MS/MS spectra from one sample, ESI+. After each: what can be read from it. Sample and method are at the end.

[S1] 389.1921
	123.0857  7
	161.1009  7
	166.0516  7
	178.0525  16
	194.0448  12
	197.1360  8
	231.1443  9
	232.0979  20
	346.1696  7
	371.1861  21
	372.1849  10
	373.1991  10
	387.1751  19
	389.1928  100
Tentative composition C20H30NaO6+. This scan alone may not settle the call. Eluted at 234 s.

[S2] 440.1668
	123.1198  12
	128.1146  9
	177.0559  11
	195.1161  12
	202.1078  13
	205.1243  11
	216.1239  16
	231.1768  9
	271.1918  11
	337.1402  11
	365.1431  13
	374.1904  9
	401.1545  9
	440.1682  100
The ion is C22H27NNaO7+. Another ion of the same compound would help confirm this. Eluted at 236 s.

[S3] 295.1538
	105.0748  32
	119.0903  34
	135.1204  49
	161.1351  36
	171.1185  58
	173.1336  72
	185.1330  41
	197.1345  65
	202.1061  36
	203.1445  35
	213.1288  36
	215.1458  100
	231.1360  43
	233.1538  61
Low-mass fragments fit 173.1336 C13H17+, 171.1185 C13H15+. Eluted at 225 s.

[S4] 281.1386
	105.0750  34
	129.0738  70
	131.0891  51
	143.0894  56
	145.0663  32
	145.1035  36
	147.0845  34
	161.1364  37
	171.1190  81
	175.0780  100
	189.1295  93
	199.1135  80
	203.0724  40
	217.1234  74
Tentative composition C15H21O5+. This scan alone may not settle the call. Much of the strong signal is not assigned to this ion. Eluted at 250 s.

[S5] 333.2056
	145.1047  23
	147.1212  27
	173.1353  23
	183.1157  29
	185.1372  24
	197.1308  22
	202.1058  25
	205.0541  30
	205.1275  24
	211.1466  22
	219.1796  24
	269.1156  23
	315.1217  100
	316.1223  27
Tentative composition C20H29O4+. Much of the strong signal is not assigned to this ion. Eluted at 256 s.

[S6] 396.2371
	121.1048  22
	145.1040  22
	147.1205  19
	159.1201  22
	163.1139  19
	173.1338  15 "C13H17+"
	193.1234  16 "C12H17O2+"
	229.1955  71 "C17H25+"
	230.2012  12
	239.1796  16 "C18H23+"
	257.1906  100 "C18H25O+"
	258.1924  17
	275.2007  66 "C18H27O2+"
	303.1975  12 "C19H27O3+ (loss of C2H7NO3)"
Tentative composition C21H34NO6+. Eluted at 246 s.

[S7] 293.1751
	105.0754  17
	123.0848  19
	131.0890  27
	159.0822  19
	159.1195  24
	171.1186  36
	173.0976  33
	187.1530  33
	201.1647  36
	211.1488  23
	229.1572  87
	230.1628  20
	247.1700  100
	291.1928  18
Tentative composition C17H25O4+. This scan alone may not settle the call. Eluted at 244 s.

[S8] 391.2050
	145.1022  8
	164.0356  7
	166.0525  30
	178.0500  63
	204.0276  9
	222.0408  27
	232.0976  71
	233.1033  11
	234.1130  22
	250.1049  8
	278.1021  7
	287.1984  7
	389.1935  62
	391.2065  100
Low-mass fragments fit 145.1022 C11H13+. Eluted at 233 s.

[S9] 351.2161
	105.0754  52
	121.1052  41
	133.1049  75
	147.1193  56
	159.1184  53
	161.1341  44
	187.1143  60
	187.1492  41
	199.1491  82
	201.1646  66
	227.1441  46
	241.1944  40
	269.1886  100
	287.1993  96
The ion is C20H31O5+. This scan alone may not settle the call. Eluted at 233 s.

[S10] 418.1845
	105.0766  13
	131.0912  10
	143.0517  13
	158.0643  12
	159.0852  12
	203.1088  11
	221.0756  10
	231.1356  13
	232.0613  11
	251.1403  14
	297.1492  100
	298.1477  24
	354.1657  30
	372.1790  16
Tentative composition C22H28NO7+. This scan alone may not settle the call. Eluted at 237 s.

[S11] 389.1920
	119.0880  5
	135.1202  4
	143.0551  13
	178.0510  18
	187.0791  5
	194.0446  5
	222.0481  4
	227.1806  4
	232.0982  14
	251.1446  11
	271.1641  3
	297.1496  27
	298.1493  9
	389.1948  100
Tentative composition C20H30NaO6+. This scan alone may not settle the call. Eluted at 259 s.

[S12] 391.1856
	164.0372  10
	165.0196  7 "C8H5O4+"
	166.0535  26 "C11H6N2+•"
	178.0523  60
	179.0558  5
	194.0455  5 "C9H8NO4+"
	204.0310  12 "C10H6NO4+"
	216.1231  5 "C10H18NO4+"
	222.0408  16 "C10H8NO5+"
	232.0973  100 "C13H14NO3+"
	233.1014  12
	278.1044  16 "C14H16NO5+"
	307.1302  5 "C15H19N2O5+ (loss of C5H8O)"
	389.1911  43
Tentative composition C20H27N2O6+. Eluted at 258 s.

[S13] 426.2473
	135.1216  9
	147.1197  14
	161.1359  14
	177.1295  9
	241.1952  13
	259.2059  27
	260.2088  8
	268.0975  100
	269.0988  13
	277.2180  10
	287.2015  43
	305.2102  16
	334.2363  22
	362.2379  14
Tentative composition C22H36NO7+. This scan alone may not settle the call. Much of the strong signal is not assigned to this ion. Eluted at 245 s.

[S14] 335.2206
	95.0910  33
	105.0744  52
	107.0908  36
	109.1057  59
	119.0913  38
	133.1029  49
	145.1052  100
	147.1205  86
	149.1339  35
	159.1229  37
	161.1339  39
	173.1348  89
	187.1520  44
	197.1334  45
Likely formula C20H30O4 ([M+H]+, ion C20H31O4+). Much of the strong signal is not assigned to this ion. Eluted at 245 s.

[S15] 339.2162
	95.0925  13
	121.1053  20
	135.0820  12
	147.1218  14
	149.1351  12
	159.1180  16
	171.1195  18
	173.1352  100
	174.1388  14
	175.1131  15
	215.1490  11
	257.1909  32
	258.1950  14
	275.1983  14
The ion is C19H31O5+. Another ion of the same compound would help confirm this. Much of the strong signal is not assigned to this ion. Eluted at 243 s.

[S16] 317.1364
	117.0750  6
	129.0725  13
	131.0881  7
	143.0877  6
	171.0857  5
	171.1167  9 "C13H15+"
	189.0568  100 "C11H9O3+"
	190.0590  12
	199.1125  5 "C14H15O+"
	201.0558  17 "C12H9O3+"
	207.0960  5
	215.0716  34 "C13H11O3+"
	216.0703  5
	217.1239  5 "C14H17O2+"
Likely formula C18H20O5 ([M+H]+, ion C18H21O5+). Eluted at 257 s.
Ranked candidates for C18H20O5 [M+H]+: 0.15 CC1(C(=O)O)CCCC2(C)c3ccc(C(=O)O)cc3C(=O)CC12 (in silico); 0.85 not listed

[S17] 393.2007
	166.0498  5 "C8H8NO3+"
	178.0511  57 "C9H8NO3+"
	179.0572  5
	192.0671  17 "C10H10NO3+"
	234.1129  100 "C13H16NO3+"
	235.1169  11
	391.2105  8
Tentative composition C20H29N2O6+. Eluted at 240 s.

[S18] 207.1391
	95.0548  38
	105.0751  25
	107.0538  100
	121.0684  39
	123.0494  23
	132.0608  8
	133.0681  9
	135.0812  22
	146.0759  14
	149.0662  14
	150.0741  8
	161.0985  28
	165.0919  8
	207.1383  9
Losses from the precursor: C2H6O to 161.0985. Eluted at 244 s.

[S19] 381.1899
	173.0977  40 "C12H13O+"
	173.1344  30 "C13H17+"
	175.1145  29
	209.0818  44 "C11H13O4+"
	219.1015  31 "C13H15O3+"
	229.1591  38 "C16H21O+"
	245.1555  33 "C16H21O2+"
	253.1620  27
	257.1531  38
	271.1693  58 "C18H23O2+"
	281.1545  50 "C19H21O2+"
	299.1621  100
	317.1758  37 "C19H25O4+ (loss of CH2O2 + H2O)"
	345.1683  80
Likely formula C20H28O7 ([M+H]+, ion C20H29O7+). Eluted at 228 s.

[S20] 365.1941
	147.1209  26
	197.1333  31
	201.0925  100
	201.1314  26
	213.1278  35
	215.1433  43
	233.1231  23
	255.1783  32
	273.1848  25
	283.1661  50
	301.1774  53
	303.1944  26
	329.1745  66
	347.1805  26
Likely formula C20H28O6 ([M+H]+, ion C20H29O6+). Eluted at 239 s.

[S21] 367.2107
	169.1030  19 "C13H13+"
	175.1151  26
	215.1430  30 "C15H19O+"
	215.1786  29
	225.1645  77 "C17H21+"
	243.1752  96 "C17H23O+"
	261.1479  22
	267.1743  41 "C19H23O+"
	271.1692  22 "C18H23O2+ (loss of C2H8O4)"
	285.1873  41 "C19H25O2+ (loss of CH6O4)"
	289.1789  45
	303.1945  100
	304.1979  22
	331.1913  21 "C20H27O4+ (loss of 2 H2O)"
Likely formula C20H30O6 ([M+H]+, ion C20H31O6+). Eluted at 258 s.

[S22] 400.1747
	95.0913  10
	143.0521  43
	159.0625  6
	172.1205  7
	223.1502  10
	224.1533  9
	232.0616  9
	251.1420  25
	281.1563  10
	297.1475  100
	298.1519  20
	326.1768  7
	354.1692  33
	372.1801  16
The ion is C22H26NO6+. This scan alone may not settle the call. Eluted at 236 s.

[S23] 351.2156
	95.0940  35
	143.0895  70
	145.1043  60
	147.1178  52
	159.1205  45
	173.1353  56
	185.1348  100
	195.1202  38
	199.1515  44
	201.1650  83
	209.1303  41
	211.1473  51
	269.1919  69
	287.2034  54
The ion is C20H31O5+. This scan alone may not settle the call. Much of the strong signal is not assigned to this ion. Eluted at 256 s.

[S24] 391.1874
	164.0390  14
	165.0201  11 "C8H5O4+"
	166.0520  34
	178.0510  75 "C9H8NO3+"
	179.0559  10
	194.0441  24
	204.0326  10
	206.0469  11 "C10H8NO4+"
	222.0415  25 "C10H8NO5+"
	232.0972  100 "C13H14NO3+"
	234.1128  47 "C13H16NO3+"
	250.1061  13
	278.1045  12 "C14H16NO5+"
	389.1897  37
Tentative composition C20H27N2O6+. Eluted at 237 s.

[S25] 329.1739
	145.1024  14 "C11H13+"
	159.0830  16
	161.0614  19 "C10H9O2+"
	173.0991  24
	185.0992  14
	199.1133  12 "C14H15O+"
	201.0931  100 "C13H13O2+"
	211.1137  21 "C15H15O+"
	213.0917  20 "C14H13O2+"
	227.1067  29 "C15H15O2+"
	265.1588  10 "C19H21O+ (loss of CH2O2 + H2O)"
	283.1669  21
	314.1744  12
	329.1717  11
Likely formula C20H24O4 ([M+H]+, ion C20H25O4+). Class: Prenol lipids. Eluted at 240 s.
Ranked candidates for C20H24O4 [M+H]+: 0.10 CC1OC(=O)c2cc3c(cc21)CCC1C(C)(C(=O)O)CCCC31C; 0.90 not listed

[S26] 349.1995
	135.0830  17
	145.1059  14
	147.1188  13
	161.0961  13 "C11H13O+"
	169.1023  18 "C13H13+"
	187.1139  14 "C13H15O+"
	215.1809  27 "C16H23+"
	225.1652  63 "C17H21+"
	243.1750  100 "C17H23O+"
	271.1710  24 "C18H23O2+ (loss of C2H6O3)"
	285.1883  13 "C19H25O2+ (loss of CH2O2 + H2O)"
	289.1800  70 "C18H25O3+ (loss of C2H4O2)"
	290.1841  15
	349.1979  22
Likely formula C20H28O5 ([M+H]+, ion C20H29O5+). Eluted at 237 s.
Ranked candidates for C20H28O5 [M+H]+: 0.18 CC(=O)OC1CCC2(C)C(C1)CC1OC3OC(=O)C4(C)CCC2C1C34; 0.82 not listed

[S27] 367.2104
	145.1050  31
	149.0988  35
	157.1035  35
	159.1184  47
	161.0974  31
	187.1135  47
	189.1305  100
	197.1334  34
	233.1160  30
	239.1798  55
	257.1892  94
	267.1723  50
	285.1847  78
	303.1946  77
The ion is C20H31O6+. This scan alone may not settle the call. Eluted at 234 s.

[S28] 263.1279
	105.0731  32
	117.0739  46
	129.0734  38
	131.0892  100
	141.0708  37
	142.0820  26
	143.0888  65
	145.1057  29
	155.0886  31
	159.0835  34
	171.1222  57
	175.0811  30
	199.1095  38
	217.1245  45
Tentative composition C15H19O4+. Another ion of the same compound would help confirm this. Much of the strong signal is not assigned to this ion. Eluted at 252 s.

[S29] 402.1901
	145.0681  37
	147.0828  10
	199.0778  10
	238.1360  5
	253.1590  25 "C18H21O+"
	254.1618  5
	281.1532  8 "C19H21O2+"
	299.1641  100 "C19H23O3+"
	300.1674  21
	327.1583  10
Tentative composition C22H28NO6+. This scan alone may not settle the call. Eluted at 248 s.

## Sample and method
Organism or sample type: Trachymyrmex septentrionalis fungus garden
Mass spectrometer: maXis
Study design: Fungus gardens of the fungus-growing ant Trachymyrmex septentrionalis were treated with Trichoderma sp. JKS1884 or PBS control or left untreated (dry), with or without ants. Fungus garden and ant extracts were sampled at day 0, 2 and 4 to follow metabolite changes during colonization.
Material: fungus garden
Treatment: Trichoderma sp. JKS1884
Extract: dichloromethane:methanol 2:1
Time: day 2
Dataset: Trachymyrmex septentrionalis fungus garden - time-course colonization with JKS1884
